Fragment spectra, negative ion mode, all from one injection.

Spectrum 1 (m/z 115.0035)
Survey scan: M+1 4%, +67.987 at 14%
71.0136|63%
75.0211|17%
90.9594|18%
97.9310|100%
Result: Likely formula C4H4O4 ([M-H]-, ion C4H3O4-). Observed at 3.1 min. CE 35.

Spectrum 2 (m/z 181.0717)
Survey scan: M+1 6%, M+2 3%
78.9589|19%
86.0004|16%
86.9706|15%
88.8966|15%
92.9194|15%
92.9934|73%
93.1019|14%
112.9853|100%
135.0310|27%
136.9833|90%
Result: Best ion formula, uncertain: C6H13O6-. Some main peaks are unassigned, so the spectrum may be mixed. Observed at 3.0 min. CE 35.

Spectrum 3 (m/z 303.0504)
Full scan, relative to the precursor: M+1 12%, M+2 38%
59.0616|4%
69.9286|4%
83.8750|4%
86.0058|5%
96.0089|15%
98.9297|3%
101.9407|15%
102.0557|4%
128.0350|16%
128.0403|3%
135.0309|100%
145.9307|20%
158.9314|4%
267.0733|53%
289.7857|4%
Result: Likely Inosine, O=c1nc[nH]c2c1ncn2C1OC(CO)C(O)C1O (C10H12N4O5, [M+Cl]-). Observed at 3.0 min. CE 35.
Chance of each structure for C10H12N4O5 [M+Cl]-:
Inosine, O=c1nc[nH]c2c1ncn2C1OC(CO)C(O)C1O, p=0.78
O=c1[nH]cnc2ncn(C3OC(CO)C(O)C3O)c12, p=0.04
not listed, p=0.18
Peak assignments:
267.0733 C10H11N4O5- (loss of HCl)
135.0309 C5H3N4O- from *n1cnc2c(=O)nc[nH]c21
128.0350 C5H6NO3-
102.0557 C4H8NO2-
96.0089 C4H2NO2-

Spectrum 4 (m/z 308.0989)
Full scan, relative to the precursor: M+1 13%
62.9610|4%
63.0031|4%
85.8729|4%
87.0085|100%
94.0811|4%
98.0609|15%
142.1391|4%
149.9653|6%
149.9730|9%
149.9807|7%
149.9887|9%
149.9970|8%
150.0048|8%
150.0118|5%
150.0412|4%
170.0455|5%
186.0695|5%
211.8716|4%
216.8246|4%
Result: [M-H]- of C11H19NO9; best candidate, uncertain: N-acetylneuraminate, CC(=O)NC1C(O)CC(O)(C(=O)O)OC1C(O)C(O)CO. Observed at 3.0 min. CE 35.
Chance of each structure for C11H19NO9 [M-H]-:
N-acetylneuraminate, CC(=O)NC1C(O)CC(O)(C(=O)O)OC1C(O)C(O)CO, p=0.66
Aceneuramic acid, CC(=O)NC(C(O)CC(=O)C(=O)O)C(O)C(O)C(O)CO, p=0.06
not listed, p=0.28
Peak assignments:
170.0455 C7H8NO4-
150.0412 C4H8NO5-
150.0048 C3H4NO6-
98.0609 C5H8NO-
87.0085 C3H3O3-

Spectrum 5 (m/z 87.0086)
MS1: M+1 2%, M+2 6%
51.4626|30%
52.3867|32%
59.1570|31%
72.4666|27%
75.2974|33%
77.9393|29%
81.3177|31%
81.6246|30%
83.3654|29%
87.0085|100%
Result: Best ion formula, uncertain: C3H3O3-. This ion alone may not settle the call. Some main peaks are unassigned, so the spectrum may be mixed. Observed at 3.0 min. CE 35.

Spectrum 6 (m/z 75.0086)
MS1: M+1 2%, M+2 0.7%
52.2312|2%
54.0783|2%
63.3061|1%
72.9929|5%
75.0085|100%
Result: Ion formula C2H3O3-; adduct and structure open. A better scan would help confirm this. Observed at 3.0 min. CE 35.

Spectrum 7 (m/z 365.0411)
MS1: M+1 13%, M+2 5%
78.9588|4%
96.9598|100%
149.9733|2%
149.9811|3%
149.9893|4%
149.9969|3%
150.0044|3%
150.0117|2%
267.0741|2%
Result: Likely inorganic or metal-containing ion. Observed at 3.1 min. CE 35.

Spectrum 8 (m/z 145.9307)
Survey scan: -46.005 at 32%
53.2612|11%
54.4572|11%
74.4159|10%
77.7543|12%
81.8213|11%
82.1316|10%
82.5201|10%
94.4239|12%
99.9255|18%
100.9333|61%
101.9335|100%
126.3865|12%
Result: Likely inorganic or metal-containing ion. Observed at 3.0 min. CE 35.

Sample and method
Organism or sample type: Homo sapiens
Mass spectrometer: Thermo Fusion Tribrid Orbitrap
This injection: treatment: none (non-IBD control); material: colon biopsy; clinical group: non-IBD control; chromatography: Reversed phase; ACQUITY UPLC CSH C18 (100 x 1 mm, 1.7 um); sample source: Biopsy; factor: Control
Study: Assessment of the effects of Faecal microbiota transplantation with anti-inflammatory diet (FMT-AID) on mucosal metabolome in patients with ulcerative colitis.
